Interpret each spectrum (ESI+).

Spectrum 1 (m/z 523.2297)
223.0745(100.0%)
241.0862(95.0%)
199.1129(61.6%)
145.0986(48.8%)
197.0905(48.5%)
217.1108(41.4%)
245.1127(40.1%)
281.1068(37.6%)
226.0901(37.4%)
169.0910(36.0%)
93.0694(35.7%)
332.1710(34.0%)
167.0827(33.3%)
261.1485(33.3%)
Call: Tentative composition C30H35O8+. Another ion of the same compound would help confirm this. Observed at 7.1 min.

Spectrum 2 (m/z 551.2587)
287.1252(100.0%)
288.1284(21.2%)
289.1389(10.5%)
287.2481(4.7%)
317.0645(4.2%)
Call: Fragment formulas: 317.0645 C16H13O7+, 289.1389 C15H22NaO4+. Tentative composition C30H40NaO8+. Observed at 9.6 min.

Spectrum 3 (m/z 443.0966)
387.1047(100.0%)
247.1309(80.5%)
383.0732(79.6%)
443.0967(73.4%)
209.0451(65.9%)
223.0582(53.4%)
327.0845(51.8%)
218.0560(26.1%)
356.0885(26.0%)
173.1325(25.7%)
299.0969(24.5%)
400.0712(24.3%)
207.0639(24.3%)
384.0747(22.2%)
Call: Precursor loses C2H4O2 to 383.0732. By mass alone: 173.1325 C13H17+. No formula scored well. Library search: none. Observed at 6.2 min.

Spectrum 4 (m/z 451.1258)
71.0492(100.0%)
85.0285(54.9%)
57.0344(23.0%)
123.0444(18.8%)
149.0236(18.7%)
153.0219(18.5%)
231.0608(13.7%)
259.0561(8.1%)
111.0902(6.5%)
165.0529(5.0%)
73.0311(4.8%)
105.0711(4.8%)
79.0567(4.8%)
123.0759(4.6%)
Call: By mass alone: 123.0444 C7H7O2+, 85.0285 C4H5O2+, 57.0344 C3H5O+. No formula scored well. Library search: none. Observed at 7.3 min.

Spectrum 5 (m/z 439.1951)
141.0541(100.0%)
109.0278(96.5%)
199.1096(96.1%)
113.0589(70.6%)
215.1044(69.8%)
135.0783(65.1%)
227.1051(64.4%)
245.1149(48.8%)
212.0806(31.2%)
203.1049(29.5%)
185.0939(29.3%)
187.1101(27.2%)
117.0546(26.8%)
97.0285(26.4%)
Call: Fragment formulas: 199.1096 C14H15O+, 141.0541 C7H9O3+, 109.0278 C6H5O2+. Tentatively COC(=O)CC(C)(O)CC(=O)OCC1(C)CC(=O)C=C(C)C1(O)C=CC(C)=CC(=O)O or a related isomer (C22H30O9, [M+H]+). Class: Prenol lipids. Observed at 8.0 min.
Possible structures for C22H30O9 [M+H]+ (probability): COC(=O)CC(C)(O)CC(=O)OCC1(C)CC(=O)C=C(C)C1(O)C=CC(C)=CC(=O)O 20%; other 80%

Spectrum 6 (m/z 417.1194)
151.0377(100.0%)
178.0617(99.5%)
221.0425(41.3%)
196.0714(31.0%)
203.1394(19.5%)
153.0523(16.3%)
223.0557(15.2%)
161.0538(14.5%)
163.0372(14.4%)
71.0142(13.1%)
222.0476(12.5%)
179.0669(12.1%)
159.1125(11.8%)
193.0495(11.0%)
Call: Fragment formulas: 221.0425 C11H9O5+, 196.0714 C7H15ClNO3+, 178.0617 C7H13ClNO2+, 151.0377 C8H7O3+. C21H22ClN2O5+; most likely C21H21ClN2O5 as [M+H]+. No structure assigned. Observed at 10.1 min.

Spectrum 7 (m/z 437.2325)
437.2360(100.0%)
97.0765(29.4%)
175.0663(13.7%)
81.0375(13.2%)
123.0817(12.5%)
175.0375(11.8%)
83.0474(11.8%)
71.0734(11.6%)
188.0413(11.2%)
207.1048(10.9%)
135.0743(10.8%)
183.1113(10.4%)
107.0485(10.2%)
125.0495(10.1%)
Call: Composition C18H38NaO10+; not identified further. Another ion of the same compound would help confirm this. Observed at 4.5 min.

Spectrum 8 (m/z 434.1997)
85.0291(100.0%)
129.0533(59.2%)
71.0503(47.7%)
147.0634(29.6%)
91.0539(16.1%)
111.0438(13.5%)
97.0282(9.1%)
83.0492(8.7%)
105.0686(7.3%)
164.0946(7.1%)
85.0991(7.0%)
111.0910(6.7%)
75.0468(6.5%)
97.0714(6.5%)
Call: Fragments: 147.0634 C6H11O4+, 129.0533 C6H9O3+, 91.0539 C7H7+, 85.0291 C4H5O2+. Tentatively CC1OC(OC2C(OCc3ccccc3)OC(CO)C(O)C2O)C(O)C(O)C1O or a related isomer (C19H28O10, [M+NH4]+). Class: Organooxygen compounds. Observed at 4.7 min.
Possible structures for C19H28O10 [M+NH4]+ (probability): hydrangeifolin I, CC1OC(OCC2OC(OCc3ccccc3)C(O)C(O)C2O)C(O)C(O)C1O 15%; CC1OC(OC2C(OCc3ccccc3)OC(CO)C(O)C2O)C(O)C(O)C1O 12%; other 73%

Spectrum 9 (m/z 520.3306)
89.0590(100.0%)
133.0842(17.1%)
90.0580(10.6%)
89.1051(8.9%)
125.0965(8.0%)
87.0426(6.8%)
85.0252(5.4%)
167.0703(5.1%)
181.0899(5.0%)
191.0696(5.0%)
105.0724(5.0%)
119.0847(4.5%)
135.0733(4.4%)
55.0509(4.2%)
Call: Peaks explained: 133.0842 C6H13O3+, 89.0590 C4H9O2+. Likely undecaethylene glycol, OCCOCCOCCOCCOCCOCCOCCOCCOCCOCCOCCO (C22H46O12, [M+NH4]+). Class: Organooxygen compounds. Observed at 5.8 min.
Possible structures for C22H46O12 [M+NH4]+ (probability): undecaethylene glycol, OCCOCCOCCOCCOCCOCCOCCOCCOCCOCCOCCO 85%; other 15%

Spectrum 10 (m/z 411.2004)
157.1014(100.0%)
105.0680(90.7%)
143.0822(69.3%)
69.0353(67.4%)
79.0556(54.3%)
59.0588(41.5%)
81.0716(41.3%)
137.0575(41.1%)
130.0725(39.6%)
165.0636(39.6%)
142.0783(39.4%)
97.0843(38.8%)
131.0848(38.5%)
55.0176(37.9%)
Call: Fragments: 157.1014 C12H13+, 131.0848 C10H11+. C21H31O8+; most likely C21H30O8 as [M+H]+. No structure assigned. Some main peaks are unassigned, so the spectrum may be mixed. Observed at 7.5 min.

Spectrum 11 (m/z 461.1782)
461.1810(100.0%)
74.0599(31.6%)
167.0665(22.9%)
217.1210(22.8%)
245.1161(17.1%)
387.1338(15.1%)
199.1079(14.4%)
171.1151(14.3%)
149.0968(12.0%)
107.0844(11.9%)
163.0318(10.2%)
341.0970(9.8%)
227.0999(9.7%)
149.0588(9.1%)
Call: By mass alone: 74.0599 C3H8NO+. No formula scored well. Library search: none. Observed at 6.1 min.

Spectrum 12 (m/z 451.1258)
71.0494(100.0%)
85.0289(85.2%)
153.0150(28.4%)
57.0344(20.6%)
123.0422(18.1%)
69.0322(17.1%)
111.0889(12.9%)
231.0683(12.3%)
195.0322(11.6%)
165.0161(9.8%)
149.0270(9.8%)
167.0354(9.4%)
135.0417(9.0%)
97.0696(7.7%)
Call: By mass alone: 85.0289 C4H5O2+, 71.0494 C4H7O+, 57.0344 C3H5O+. No formula scored well. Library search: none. Observed at 9.7 min.

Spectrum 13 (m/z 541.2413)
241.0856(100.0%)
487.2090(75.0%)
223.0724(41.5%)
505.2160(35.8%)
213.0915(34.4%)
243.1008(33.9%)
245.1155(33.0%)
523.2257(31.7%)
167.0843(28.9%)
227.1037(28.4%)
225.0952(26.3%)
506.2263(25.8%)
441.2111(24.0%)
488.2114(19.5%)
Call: Precursor loses 3 H2O to 487.2090. Assigned ions: 505.2160 C30H33O7+, 487.2090 C30H31O6+, 245.1155 C15H17O3+, 243.1008 C15H15O3+, 241.0856 C15H13O3+, 213.0915 C14H13O2+. Tentative composition C30H37O9+. Observed at 6.9 min.

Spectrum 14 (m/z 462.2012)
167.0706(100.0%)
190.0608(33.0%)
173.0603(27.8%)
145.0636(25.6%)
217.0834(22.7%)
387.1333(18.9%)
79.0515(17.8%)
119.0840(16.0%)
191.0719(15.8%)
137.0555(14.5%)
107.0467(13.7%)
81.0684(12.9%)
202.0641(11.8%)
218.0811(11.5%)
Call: No formula scored well. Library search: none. Observed at 7.9 min.

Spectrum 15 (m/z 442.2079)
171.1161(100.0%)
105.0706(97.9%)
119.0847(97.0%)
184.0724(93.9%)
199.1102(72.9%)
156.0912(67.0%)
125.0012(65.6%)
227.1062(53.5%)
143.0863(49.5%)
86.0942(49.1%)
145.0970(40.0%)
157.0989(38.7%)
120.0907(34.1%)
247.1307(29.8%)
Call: By mass alone: 171.1161 C13H15+, 119.0847 C9H11+, 105.0706 C8H9+. No formula scored well. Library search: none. Observed at 9.6 min.

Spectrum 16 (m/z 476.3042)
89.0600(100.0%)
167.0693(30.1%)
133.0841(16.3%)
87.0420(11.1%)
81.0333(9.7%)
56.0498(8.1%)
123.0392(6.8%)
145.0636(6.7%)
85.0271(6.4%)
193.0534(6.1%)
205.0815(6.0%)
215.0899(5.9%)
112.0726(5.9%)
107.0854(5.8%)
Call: Peaks explained: 167.0693 C9H11O3+, 89.0600 C4H9O2+. Likely decaethylene glycol, OCCOCCOCCOCCOCCOCCOCCOCCOCCOCCO (C20H42O11, [M+NH4]+). Observed at 5.3 min.
Possible structures for C20H42O11 [M+NH4]+ (probability): decaethylene glycol, OCCOCCOCCOCCOCCOCCOCCOCCOCCOCCO 85%; other 15%

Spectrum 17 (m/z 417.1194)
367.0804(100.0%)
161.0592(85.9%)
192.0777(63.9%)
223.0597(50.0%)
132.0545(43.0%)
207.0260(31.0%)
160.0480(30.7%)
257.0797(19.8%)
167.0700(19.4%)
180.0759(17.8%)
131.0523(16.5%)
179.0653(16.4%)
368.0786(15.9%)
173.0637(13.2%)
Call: Assigned ions: 367.0804 C20H15O7+, 161.0592 C10H9O2+. Tentatively Cleomiscosin C, COc1cc(C2Oc3c(OC)cc4ccc(=O)oc4c3OC2CO)cc(OC)c1O or a related isomer (C21H20O9, [M+H]+). Observed at 8.2 min.
Possible structures for C21H20O9 [M+H]+ (probability): Cleomiscosin C, COc1cc(C2Oc3c(OC)cc4ccc(=O)oc4c3OC2CO)cc(OC)c1O 11%; Clemiscosin D, COc1cc(C2Oc3c(c(OC)cc4ccc(=O)oc34)OC2CO)cc(OC)c1O 10%; Aleuritin, COc1cc(C2Oc3c(OC)cc4oc(=O)ccc4c3OC2CO)cc(OC)c1O 4%; other 75%

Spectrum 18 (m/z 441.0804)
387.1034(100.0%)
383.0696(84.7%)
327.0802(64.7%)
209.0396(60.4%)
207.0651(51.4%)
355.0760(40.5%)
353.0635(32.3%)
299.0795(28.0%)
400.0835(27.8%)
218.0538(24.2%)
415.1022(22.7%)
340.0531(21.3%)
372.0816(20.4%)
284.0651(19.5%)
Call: Tentative composition C22H17O10+. This scan alone may not settle the call. Some main peaks are unassigned, so the spectrum may be mixed. Observed at 6.2 min.

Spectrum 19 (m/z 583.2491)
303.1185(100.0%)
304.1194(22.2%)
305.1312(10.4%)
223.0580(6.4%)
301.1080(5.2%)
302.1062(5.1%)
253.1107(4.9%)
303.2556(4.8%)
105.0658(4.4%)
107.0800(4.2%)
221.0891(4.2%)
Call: Assigned ions: 305.1312 C24H17+, 303.1185 C15H20NaO5+. Tentative composition C30H40NaO10+. Observed at 8.4 min.

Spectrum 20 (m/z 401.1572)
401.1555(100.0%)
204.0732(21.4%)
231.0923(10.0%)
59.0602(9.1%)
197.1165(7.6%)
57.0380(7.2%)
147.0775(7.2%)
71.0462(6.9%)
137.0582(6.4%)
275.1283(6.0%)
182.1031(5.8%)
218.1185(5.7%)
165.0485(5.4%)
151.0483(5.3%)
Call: Tentative composition C22H25O7+. This scan alone may not settle the call. Observed at 7.1 min.

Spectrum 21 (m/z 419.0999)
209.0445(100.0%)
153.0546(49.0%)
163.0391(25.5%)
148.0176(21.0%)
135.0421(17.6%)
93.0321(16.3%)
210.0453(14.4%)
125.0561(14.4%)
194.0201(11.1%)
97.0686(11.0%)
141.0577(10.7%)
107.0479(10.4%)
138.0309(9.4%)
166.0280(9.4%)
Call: By mass alone: 153.0546 C8H9O3+. Tentative formulas, best first: C18H19N4O6S+ (92% of fragment height). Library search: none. Observed at 4.7 min.

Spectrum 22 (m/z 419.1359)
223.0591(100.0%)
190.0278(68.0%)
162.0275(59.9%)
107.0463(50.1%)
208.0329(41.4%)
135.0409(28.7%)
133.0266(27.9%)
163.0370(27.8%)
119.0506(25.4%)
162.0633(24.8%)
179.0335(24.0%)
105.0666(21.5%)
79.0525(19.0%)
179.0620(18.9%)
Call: Tentative formulas, best first: C19H23N4O5S+ (92% of fragment height). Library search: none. Observed at 7.3 min.

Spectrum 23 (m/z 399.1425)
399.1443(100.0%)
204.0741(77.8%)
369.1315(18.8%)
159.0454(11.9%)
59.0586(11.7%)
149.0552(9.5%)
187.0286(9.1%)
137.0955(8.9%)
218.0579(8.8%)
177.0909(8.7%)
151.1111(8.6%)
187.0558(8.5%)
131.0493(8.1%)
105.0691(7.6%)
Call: Precursor loses CH2O to 369.1315. By mass alone: 105.0691 C8H9+. No formula scored well. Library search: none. Observed at 9.8 min.

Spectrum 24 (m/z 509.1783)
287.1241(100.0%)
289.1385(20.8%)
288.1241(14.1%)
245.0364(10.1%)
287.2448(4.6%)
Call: Tentative formulas, best first: C20H33N2O11S+ (88% of fragment height). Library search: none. Observed at 6.0 min.

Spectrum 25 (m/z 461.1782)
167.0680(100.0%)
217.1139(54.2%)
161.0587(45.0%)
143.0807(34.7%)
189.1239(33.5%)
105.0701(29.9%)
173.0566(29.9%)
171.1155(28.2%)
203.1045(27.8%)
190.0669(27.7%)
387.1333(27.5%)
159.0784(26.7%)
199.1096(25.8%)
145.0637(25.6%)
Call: C22H30NaO9+; most likely C22H30O9 as [M+Na]+. No structure assigned. Another ion of the same compound would help confirm this. Observed at 8.0 min.

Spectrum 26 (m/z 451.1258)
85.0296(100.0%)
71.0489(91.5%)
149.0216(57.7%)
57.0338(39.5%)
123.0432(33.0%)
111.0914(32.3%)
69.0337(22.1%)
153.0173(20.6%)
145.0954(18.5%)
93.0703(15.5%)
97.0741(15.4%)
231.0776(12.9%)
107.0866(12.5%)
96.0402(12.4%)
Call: By mass alone: 145.0954 C6H13N2O2+, 111.0914 C6H11N2+, 93.0703 C7H9+, 57.0338 C3H5O+. No formula scored well. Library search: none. Observed at 8.0 min.

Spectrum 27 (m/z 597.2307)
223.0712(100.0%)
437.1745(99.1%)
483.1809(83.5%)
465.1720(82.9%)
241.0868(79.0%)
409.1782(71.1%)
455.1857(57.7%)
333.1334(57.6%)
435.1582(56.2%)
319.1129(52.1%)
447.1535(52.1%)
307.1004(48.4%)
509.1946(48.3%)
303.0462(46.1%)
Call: Tentative composition C32H37O11+. This scan alone may not settle the call. Observed at 6.3 min.

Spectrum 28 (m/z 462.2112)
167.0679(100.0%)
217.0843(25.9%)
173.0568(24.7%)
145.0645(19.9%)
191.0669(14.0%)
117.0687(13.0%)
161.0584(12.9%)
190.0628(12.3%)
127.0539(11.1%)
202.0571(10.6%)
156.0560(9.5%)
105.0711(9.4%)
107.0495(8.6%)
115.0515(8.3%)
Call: By mass alone: 127.0539 C10H7+, 107.0495 C7H7O+. No formula scored well. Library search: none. Observed at 8.5 min.

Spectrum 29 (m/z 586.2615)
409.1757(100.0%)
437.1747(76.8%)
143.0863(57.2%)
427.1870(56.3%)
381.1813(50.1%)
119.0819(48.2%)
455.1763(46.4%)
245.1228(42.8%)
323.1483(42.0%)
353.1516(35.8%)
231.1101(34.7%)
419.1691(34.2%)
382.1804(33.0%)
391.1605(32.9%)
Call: Tentative composition C31H40NO10+. This scan alone may not settle the call. Observed at 8.6 min.

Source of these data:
Organism or sample type: Sarcandra hainanensis
Acquired on: 6520B Q-TOF LC/MS
Material: plant extract
Data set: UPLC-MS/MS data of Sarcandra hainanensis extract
